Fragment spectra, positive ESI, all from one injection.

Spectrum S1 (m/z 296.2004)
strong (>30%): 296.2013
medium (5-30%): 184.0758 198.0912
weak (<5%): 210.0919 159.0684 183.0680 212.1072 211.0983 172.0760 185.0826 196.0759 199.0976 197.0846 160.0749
Ranked ion formulas (unconfirmed): C20H26NO+ (score 0.74, explains 73%). The first would be C20H25NO as [M+H]+. If C20H26NO+: peaks explained: 212.1072 C14H14NO+, 210.0919 C14H12NO+, 198.0912 C13H12NO+, 196.0759 C13H10NO+, 184.0758 C12H10NO+, 172.0760 C11H10NO+, 160.0749 C10H10NO+. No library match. Retention time: 24.4 min.

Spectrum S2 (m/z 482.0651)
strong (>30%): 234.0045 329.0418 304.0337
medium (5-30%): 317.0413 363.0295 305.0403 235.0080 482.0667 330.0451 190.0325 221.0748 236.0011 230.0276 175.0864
Likely formula C23H19N3O3S3 ([M+H]+, ion C23H20N3O3S3+). Retention time: 24.4 min.
Peaks:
175.0864: C10H11N2O+
221.0748: C11H13N2OS+
230.0276: C12H8NO2S+
234.0045: C11H8NOS2+
317.0413: C15H13N2O2S2+
329.0418: C16H13N2O2S2+
363.0295: C16H15N2O2S3+
482.0667: C23H20N3O3S3+ (precursor)

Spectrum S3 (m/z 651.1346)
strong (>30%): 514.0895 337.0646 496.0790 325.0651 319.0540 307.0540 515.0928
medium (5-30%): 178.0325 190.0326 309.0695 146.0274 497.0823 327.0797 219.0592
[M+H]+ of C34H26N4O6S2; a weak lead is Cn1c(SSc2c(C(=O)Nc3ccccc3C(=O)O)c3ccccc3n2C)c(C(=O)Nc2ccccc2C(=O)O)c2ccccc21 or something close to it. Retention time: 24.5 min.
Peaks:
146.0274: C5H8NO2S+
178.0325: C9H8NOS+
219.0592: C11H11N2OS+
496.0790: C27H18N3O3S2+
514.0895: C27H20N3O4S2+
Candidates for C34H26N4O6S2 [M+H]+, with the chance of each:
Cn1c(SSc2c(C(=O)Nc3ccccc3C(=O)O)c3ccccc3n2C)c(C(=O)Nc2ccccc2C(=O)O)c2ccccc21: 14%
other: 86%

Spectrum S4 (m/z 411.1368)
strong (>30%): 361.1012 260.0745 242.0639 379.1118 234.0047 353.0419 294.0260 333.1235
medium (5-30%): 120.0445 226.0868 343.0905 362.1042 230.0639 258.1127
Likely formula C22H22N2O4S ([M+H]+, ion C22H23N2O4S+). Retention time: 24.5 min.
Peaks:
120.0445: C7H6NO+
226.0868: C14H12NO2+
230.0639: C13H12NOS+
242.0639: C14H12NOS+
258.1127: C15H16NO3+
260.0745: C14H14NO2S+
333.1235: C20H17N2O3+ loss of C2H6OS
343.0905: C21H15N2OS+ loss of CH8O3
361.1012: C21H17N2O2S+ loss of CH6O2
379.1118: C21H19N2O3S+ loss of CH4O

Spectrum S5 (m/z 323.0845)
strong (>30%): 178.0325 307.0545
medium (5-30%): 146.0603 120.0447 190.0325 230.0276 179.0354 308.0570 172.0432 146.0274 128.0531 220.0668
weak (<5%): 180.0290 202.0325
Likely formula C18H14N2O2S ([M+H]+, ion C18H15N2O2S+). Retention time: 24.6 min.
Peaks:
120.0447: C7H6NO+
146.0274: C5H8NO2S+
146.0603: C9H8NO+
178.0325: C9H8NOS+
230.0276: C12H8NO2S+ loss of C6H7N
307.0545: C17H11N2O2S+ loss of CH4
Candidates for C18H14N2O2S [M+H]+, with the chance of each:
CC(Sc1nc2ccccc2o1)C(=O)c1c[nH]c2ccccc12: 4%
2-(8-hydroxyquinolin-2-yl)-3-phenyl-1,3-thiazolidin-4-one, O=C1CSC(c2ccc3cccc(O)c3n2)N1c1ccccc1: 4%
COc1ccc(C=C(C#N)c2nc3ccccc3s2)cc1OC: 3%
other: 89%

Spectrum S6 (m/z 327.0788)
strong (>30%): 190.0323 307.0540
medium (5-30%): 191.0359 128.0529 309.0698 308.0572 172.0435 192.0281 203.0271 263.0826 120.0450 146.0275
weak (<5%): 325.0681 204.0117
Ion formula probably C17H15N2O3S+. Retention time: 24.7 min.
Peaks:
120.0450: C7H6NO+
146.0275: C5H8NO2S+
172.0435: C7H10NO2S+
203.0271: C10H7N2OS+
263.0826: C16H11N2O2+ loss of CH4OS
309.0698: C17H13N2O2S+ loss of H2O

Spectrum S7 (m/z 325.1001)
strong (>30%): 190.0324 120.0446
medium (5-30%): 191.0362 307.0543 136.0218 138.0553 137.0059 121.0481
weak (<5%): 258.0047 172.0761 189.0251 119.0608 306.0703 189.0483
Ranked ion formulas (unconfirmed): C18H17N2O2S+ (score 0.77, explains 77%); C12H18N2NaO7+ (score 0.12, explains 58%). The first would be C18H16N2O2S as [M+H]+. If C18H17N2O2S+: peaks explained: 172.0761 C11H10NO+, 138.0553 C7H8NO2+, 137.0059 C7H5OS+, 136.0218 C7H6NS+, 120.0446 C7H6NO+. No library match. Retention time: 24.9 min.

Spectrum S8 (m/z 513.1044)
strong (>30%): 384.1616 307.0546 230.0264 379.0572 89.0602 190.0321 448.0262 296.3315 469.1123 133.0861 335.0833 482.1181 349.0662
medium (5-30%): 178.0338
By mass alone: 133.0861 C6H13O3+, 89.0602 C4H9O2+. No formula scored well. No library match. Retention time: 24.9 min.

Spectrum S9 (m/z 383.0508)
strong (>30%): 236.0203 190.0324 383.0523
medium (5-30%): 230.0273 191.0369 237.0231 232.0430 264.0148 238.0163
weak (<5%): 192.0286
Likely formula C19H14N2O3S2 ([M+H]+, ion C19H15N2O3S2+). Retention time: 24.9 min.
Peaks:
230.0273: C12H8NO2S+
232.0430: C12H10NO2S+
236.0203: C11H10NOS2+
264.0148: C12H10NO2S2+
383.0523: C19H15N2O3S2+ (precursor)
Candidates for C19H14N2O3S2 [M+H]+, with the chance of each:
O=C1N=C(c2ccccc2O)SC1Cc1csc(-c2ccccc2O)n1 (in silico): 8%
O=C1N=C(c2ccc(O)cc2)SC1Cc1csc(-c2ccc(O)cc2)n1 (in silico): 3%
other: 89%

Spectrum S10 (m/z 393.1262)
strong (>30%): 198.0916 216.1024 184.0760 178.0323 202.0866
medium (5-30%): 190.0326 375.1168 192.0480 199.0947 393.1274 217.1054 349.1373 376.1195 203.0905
Precursor loses H2O to 375.1168. Ranked ion formulas (unconfirmed): C19H22FN2O4S+ (score 0.46, explains 94%). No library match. Retention time: 25.0 min.

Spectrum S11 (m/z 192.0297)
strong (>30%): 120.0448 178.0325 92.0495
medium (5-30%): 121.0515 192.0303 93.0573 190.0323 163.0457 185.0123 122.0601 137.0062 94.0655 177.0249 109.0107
No formula scored well. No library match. Retention time: 25.0 min.

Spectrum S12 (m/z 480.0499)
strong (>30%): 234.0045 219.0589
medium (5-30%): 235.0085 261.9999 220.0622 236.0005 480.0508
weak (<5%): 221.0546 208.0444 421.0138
Ion formula probably C23H18N3O3S3+. Retention time: 25.1 min.
Peaks:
219.0589: C11H11N2OS+
234.0045: C11H8NOS2+
261.9999: C12H8NO2S2+
480.0508: C23H18N3O3S3+ (precursor)
Candidates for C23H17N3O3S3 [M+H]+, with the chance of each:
N#Cc1c(NC(=O)COC(=O)c2ccc(-c3nc4ccccc4s3)s2)sc2c1CCCC2: 14%
Cc1nc2c(cc(OCC(=O)Nc3ccc(NC(=O)c4cccs4)cc3)c3ccsc32)s1: 9%
other: 77%

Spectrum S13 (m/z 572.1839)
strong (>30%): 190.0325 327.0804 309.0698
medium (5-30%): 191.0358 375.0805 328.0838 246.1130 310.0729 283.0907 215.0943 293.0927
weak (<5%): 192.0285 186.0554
Ranked ion formulas (unconfirmed): C31H30N3O6S+ (score 0.14, explains 100%). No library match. Retention time: 25.2 min.

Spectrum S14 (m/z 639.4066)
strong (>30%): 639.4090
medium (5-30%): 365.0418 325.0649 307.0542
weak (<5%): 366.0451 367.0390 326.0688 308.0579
Ion formula C33H60NaO10+; adduct and structure open. Another ion of the same compound would help confirm this. Retention time: 25.4 min.

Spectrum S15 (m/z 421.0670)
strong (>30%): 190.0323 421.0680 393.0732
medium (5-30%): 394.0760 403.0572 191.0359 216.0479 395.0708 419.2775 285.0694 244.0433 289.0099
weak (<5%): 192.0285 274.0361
Likely formula C22H16N2O3S2 ([M+H]+, ion C22H17N2O3S2+). Retention time: 25.7 min.
Peaks:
216.0479: C12H10NOS+
244.0433: C13H10NO2S+
285.0694: C15H13N2O2S+
393.0732: C21H17N2O2S2+ loss of CO
403.0572: C22H15N2O2S2+ loss of H2O
421.0680: C22H17N2O3S2+ (precursor)
Candidates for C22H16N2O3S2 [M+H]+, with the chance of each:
O=C1C(=Cc2csc(-c3ccco3)n2)CCCC1=Cc1csc(-c2ccco2)n1: 14%
other: 86%

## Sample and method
Sample origin: Pseudomonas aeruginosa
Acquired on: maXis
Preparation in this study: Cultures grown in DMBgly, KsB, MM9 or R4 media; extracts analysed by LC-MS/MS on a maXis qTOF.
This injection: strain: TUEPA; medium: DMBgly
Study: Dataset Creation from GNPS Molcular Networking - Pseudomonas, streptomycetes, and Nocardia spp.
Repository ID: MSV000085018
